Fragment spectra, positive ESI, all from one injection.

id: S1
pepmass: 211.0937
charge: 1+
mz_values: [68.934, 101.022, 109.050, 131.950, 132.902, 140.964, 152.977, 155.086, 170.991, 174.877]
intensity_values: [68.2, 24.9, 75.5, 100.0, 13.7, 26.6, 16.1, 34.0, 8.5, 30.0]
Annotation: Fragments with one fitting formula: 109.050 C3H9O4+. Formula: undetermined. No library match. Retention 5.7 min.

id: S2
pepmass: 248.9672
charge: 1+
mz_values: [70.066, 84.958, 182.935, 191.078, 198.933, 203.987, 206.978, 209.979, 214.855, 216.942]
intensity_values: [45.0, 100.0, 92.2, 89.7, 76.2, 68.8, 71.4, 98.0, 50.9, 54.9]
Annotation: Precursor loses CH4O to 216.942. Formula: undetermined. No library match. Retention 5.7 min.

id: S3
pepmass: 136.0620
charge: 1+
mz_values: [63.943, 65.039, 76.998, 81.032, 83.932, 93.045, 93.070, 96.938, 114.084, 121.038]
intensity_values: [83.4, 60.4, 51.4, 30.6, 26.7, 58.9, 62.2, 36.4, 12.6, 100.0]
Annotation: Ion formula probably C5H6N5+. Much of the strong signal is not assigned to this ion. Retention 5.7 min.

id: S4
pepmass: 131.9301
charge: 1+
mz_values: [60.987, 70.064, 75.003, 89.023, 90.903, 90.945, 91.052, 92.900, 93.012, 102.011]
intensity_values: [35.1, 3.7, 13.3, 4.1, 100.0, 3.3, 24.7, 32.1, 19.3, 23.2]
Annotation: Likely inorganic or metal-containing ion. Retention 5.4 min.

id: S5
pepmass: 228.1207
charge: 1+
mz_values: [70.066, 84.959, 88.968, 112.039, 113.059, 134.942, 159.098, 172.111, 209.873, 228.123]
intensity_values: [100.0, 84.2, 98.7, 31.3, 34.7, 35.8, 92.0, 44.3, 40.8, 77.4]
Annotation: Fragments with one fitting formula: 112.039 C5H6NO2+, 70.066 C4H8N+. Possible markers: 70.066 (proline immonium). Formula: undetermined. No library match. Retention 5.8 min.

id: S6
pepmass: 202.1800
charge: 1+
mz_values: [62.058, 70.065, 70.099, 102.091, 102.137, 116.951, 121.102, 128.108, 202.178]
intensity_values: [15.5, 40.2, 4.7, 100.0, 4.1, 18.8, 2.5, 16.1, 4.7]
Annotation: [M+H]+ of C11H23NO2; best candidate, uncertain: 4-Hydroxy-1-(2-hydroxyethyl)-2,2,6,6-tetramethylpiperidine, CC1(C)CC(O)CC(C)(C)N1CCO. This scan alone may not settle the call. Retention 5.3 min.
Structure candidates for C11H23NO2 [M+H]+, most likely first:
56% 4-Hydroxy-1-(2-hydroxyethyl)-2,2,6,6-tetramethylpiperidine, CC1(C)CC(O)CC(C)(C)N1CCO
3% 1-(methoxymethyl)-2,2,6,6-tetramethylpiperidin-4-ol, COCN1C(C)(C)CC(O)CC1(C)C
41% other

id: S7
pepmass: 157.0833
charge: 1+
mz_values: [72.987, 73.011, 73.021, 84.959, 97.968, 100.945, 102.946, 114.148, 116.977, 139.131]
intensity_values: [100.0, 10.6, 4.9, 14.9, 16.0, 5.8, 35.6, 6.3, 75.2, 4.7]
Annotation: Likely inorganic or metal-containing ion. Retention 5.6 min.

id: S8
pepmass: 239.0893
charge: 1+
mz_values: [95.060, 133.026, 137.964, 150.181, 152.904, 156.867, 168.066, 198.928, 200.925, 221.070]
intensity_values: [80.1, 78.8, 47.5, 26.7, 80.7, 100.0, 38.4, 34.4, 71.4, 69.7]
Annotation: Fragments with one fitting formula: 168.066 C8H10NO3+, 95.060 C5H7N2+. Formula: undetermined. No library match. Retention 5.4 min.

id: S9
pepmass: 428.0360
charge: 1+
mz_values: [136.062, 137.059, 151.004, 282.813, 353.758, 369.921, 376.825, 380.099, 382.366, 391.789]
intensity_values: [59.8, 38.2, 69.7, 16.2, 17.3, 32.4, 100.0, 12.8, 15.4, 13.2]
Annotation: The ion is C10H16N5O10P2+. This scan alone may not settle the call. Retention 5.9 min.

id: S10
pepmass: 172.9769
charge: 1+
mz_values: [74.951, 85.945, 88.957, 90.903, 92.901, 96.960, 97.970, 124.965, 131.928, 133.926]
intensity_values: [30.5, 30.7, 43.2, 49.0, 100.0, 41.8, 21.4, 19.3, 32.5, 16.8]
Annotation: Likely inorganic or metal-containing ion. Retention 5.5 min.

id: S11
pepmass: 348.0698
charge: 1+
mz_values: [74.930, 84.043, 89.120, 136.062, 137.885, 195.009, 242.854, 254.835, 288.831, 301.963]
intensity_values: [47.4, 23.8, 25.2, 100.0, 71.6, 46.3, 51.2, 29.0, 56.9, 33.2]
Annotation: Ion formula probably C10H15N5O7P+. This scan alone may not settle the call. Much of the strong signal is not assigned to this ion. Retention 5.5 min.

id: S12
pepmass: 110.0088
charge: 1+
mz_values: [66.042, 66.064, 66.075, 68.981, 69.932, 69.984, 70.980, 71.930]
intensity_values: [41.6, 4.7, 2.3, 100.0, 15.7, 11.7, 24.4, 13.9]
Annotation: Likely inorganic or metal-containing ion. Retention 5.8 min.

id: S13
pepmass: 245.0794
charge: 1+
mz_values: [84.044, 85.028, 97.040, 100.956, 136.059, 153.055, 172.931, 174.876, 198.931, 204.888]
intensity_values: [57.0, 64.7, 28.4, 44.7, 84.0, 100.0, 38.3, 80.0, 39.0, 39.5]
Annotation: Fragments with one fitting formula: 153.055 C8H9O3+, 97.040 C4H5N2O+, 85.028 C4H5O2+. Formula: undetermined. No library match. Retention 5.5 min.

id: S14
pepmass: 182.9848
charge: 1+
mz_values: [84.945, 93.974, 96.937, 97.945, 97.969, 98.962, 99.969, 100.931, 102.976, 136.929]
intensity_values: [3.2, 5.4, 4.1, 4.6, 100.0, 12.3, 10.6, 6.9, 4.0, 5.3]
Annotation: Likely inorganic or metal-containing ion. Retention 5.4 min.

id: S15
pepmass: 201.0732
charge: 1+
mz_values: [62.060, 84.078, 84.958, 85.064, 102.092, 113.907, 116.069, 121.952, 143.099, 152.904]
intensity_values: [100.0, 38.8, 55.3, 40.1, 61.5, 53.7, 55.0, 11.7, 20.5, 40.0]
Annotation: Fragments with one fitting formula: 62.060 C2H8NO+. Formula: undetermined. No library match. Retention 5.6 min.

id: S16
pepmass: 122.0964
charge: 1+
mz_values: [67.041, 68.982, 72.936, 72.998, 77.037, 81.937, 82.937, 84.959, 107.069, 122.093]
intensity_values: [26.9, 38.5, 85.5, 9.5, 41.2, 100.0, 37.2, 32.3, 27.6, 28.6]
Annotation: Ion C8H12N+, likely [M+H]+ of C8H11N; structure open. Much of the strong signal is not assigned to this ion. Retention 5.5 min.

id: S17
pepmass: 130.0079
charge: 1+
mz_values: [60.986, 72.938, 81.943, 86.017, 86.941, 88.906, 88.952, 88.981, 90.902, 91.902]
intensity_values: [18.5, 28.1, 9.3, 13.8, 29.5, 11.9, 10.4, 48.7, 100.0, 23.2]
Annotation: Likely inorganic or metal-containing ion. Retention 5.7 min.

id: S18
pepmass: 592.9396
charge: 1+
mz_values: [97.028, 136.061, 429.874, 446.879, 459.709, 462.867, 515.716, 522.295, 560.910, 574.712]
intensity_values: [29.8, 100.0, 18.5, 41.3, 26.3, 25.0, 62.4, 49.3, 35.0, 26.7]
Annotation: Likely inorganic or metal-containing ion. Retention 5.8 min.

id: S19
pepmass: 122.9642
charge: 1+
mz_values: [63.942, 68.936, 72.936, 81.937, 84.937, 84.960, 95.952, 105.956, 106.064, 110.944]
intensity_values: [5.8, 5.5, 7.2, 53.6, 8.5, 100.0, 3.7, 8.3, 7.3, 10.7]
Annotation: Likely inorganic or metal-containing ion. Retention 5.4 min.

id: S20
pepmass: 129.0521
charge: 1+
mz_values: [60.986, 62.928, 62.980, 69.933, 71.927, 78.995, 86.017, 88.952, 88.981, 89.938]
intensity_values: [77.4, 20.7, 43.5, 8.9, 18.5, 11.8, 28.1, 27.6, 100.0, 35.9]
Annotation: Likely inorganic or metal-containing ion. This scan alone may not settle the call. Retention 5.4 min.

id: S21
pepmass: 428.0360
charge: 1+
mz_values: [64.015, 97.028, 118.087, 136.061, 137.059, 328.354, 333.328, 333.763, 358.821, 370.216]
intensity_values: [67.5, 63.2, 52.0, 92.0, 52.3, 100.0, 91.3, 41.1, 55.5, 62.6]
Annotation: Ion formula probably C10H16N5O10P2+. Much of the strong signal is not assigned to this ion. Retention 5.3 min.

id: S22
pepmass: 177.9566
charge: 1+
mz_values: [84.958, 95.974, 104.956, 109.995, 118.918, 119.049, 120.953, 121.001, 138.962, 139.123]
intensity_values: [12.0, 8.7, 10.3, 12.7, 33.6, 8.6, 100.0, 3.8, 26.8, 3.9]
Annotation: Likely inorganic or metal-containing ion. Retention 5.5 min.

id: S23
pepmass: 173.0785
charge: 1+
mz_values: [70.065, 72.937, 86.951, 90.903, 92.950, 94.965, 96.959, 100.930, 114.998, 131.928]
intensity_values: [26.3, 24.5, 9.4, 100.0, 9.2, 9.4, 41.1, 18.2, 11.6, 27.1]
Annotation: Likely inorganic or metal-containing ion. Retention 5.7 min.

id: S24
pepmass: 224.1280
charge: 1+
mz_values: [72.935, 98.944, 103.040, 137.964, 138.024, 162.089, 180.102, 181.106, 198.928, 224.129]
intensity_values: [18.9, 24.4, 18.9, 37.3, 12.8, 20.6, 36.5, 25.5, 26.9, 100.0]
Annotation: Ion formula probably C12H18NO3+. Much of the strong signal is not assigned to this ion. Retention 5.3 min.

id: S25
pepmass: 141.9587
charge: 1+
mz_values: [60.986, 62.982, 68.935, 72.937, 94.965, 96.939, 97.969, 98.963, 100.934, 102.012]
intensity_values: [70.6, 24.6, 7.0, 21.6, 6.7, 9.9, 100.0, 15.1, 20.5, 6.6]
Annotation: Likely inorganic or metal-containing ion. Retention 5.6 min.

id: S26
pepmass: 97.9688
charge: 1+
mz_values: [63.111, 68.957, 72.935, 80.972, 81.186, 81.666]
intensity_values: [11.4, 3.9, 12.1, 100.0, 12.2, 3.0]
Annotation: Likely inorganic or metal-containing ion. This scan alone may not settle the call. Retention 5.6 min.

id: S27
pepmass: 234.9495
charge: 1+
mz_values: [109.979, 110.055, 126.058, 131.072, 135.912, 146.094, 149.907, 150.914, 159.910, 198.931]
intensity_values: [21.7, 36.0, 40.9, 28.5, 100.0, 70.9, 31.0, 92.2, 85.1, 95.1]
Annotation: Likely inorganic or metal-containing ion. Retention 5.7 min.

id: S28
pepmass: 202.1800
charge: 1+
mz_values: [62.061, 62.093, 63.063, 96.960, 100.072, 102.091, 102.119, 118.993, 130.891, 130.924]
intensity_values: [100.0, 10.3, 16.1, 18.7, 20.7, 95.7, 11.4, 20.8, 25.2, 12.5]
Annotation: Likely 4-Hydroxy-1-(2-hydroxyethyl)-2,2,6,6-tetramethylpiperidine, CC1(C)CC(O)CC(C)(C)N1CCO (C11H23NO2, [M+H]+). Retention 5.8 min.
Structure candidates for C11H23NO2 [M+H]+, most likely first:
81% 4-Hydroxy-1-(2-hydroxyethyl)-2,2,6,6-tetramethylpiperidine, CC1(C)CC(O)CC(C)(C)N1CCO
19% other

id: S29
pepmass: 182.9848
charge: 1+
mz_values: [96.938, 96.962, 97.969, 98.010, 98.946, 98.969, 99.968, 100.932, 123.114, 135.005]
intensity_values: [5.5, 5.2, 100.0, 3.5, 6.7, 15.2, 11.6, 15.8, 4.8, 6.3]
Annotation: Likely inorganic or metal-containing ion. Retention 5.9 min.

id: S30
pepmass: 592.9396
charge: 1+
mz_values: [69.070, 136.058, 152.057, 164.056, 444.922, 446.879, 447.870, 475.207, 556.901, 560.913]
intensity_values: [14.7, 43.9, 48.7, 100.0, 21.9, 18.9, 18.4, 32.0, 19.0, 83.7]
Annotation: Precursor loses CH4O to 560.913. Fragments with one fitting formula: 69.070 C5H9+. Formula: undetermined. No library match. Retention 5.3 min.

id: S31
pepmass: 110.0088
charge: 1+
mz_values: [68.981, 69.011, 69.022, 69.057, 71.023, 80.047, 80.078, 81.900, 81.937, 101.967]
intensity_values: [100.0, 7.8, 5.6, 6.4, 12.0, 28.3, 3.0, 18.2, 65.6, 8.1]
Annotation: Likely inorganic or metal-containing ion. This scan alone may not settle the call. Retention 5.3 min.

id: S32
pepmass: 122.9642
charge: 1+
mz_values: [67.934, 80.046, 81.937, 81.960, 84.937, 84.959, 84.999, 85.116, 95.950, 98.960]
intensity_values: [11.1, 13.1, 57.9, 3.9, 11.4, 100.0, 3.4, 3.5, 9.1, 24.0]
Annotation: Likely inorganic or metal-containing ion. Retention 5.9 min.

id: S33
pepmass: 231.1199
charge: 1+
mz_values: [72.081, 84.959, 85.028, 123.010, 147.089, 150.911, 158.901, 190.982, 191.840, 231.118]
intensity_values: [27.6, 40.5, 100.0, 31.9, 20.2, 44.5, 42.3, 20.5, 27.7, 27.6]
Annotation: Formula: undetermined. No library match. Retention 5.5 min.

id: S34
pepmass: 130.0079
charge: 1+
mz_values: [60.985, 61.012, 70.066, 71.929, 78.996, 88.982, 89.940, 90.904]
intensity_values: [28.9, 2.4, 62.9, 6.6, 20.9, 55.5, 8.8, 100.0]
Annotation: Likely inorganic or metal-containing ion. Retention 5.3 min.

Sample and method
Source: Homo sapiens
Instrument: 6540 Q-TOF LC/MS
Study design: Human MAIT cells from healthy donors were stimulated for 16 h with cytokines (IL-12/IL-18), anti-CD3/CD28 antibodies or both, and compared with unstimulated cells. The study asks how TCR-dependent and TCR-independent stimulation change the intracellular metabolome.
Treatment: IL-12/IL-18 plus anti-CD3/CD28
Material: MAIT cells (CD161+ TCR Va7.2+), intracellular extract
Time: 16 h
Study: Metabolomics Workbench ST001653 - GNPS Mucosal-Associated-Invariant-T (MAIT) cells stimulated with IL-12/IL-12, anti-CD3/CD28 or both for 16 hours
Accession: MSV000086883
